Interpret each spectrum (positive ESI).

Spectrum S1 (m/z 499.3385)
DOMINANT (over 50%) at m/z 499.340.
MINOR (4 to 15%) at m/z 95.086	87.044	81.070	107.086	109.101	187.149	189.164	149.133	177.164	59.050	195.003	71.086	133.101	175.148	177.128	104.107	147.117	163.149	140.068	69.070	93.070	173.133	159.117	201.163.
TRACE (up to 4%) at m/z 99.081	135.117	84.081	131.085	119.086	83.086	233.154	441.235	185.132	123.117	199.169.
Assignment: Ranked ion formulas (unconfirmed): C26H47N2O7+ (96% of fragment height). By mass alone: 173.133 C13H17+, 163.149 C12H19+, 159.117 C12H15+, 149.133 C11H17+, 147.117 C11H15+, 135.117 C10H15+, 133.101 C10H13+, 131.085 C10H11+, 123.117 C9H15+, 119.086 C9H11+, 109.101 C8H13+, 107.086 C8H11+, 104.107 C5H14NO+, 95.086 C7H11+, 93.070 C7H9+, 87.044 C4H7O2+, 84.081 C5H10N+, 83.086 C6H11+, 81.070 C6H9+, 71.086 C5H11+, 69.070 C5H9+, 59.050 C3H7O+. RT = 5.1 min

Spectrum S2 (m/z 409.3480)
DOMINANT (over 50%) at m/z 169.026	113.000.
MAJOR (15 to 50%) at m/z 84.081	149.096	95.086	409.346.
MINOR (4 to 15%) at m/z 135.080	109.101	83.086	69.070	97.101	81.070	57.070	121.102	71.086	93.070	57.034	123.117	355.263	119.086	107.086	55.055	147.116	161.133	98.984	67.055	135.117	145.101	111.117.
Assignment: By mass alone: 161.133 C12H17+, 135.117 C10H15+, 123.117 C9H15+, 121.102 C9H13+, 119.086 C9H11+, 109.101 C8H13+, 107.086 C8H11+, 97.101 C7H13+, 95.086 C7H11+, 93.070 C7H9+, 84.081 C5H10N+, 83.086 C6H11+, 81.070 C6H9+, 71.086 C5H11+, 69.070 C5H9+, 67.055 C5H7+, 57.070 C4H9+, 57.034 C3H5O+, 55.055 C4H7+. RT = 5.0 min

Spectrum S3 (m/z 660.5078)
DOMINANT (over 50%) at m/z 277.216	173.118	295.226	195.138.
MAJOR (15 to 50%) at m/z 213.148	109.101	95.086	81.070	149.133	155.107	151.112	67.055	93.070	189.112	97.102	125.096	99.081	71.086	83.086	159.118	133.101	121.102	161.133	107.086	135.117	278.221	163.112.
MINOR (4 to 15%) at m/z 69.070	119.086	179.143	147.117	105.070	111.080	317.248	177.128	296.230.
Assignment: Ranked ion formulas (unconfirmed): C36H70NO9+ (100% of fragment height). By mass alone: 163.112 C11H15O+, 161.133 C12H17+, 159.118 C12H15+, 149.133 C11H17+, 147.117 C11H15+, 135.117 C10H15+, 133.101 C10H13+, 121.102 C9H13+, 119.086 C9H11+, 109.101 C8H13+, 107.086 C8H11+, 105.070 C8H9+, 97.102 C7H13+, 95.086 C7H11+, 93.070 C7H9+, 83.086 C6H11+, 81.070 C6H9+, 71.086 C5H11+, 69.070 C5H9+, 67.055 C5H7+. RT = 5.0 min

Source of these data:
Source: Mus musculus
Instrument: Q Exactive
Preparation in this study: Fecal extracts; Kinetex C18 UHPLC, 9 min gradient water/acetonitrile with 0.1% formic acid; Q Exactive positive mode data-dependent MS/MS, MS1 150-1500 m/z.
Run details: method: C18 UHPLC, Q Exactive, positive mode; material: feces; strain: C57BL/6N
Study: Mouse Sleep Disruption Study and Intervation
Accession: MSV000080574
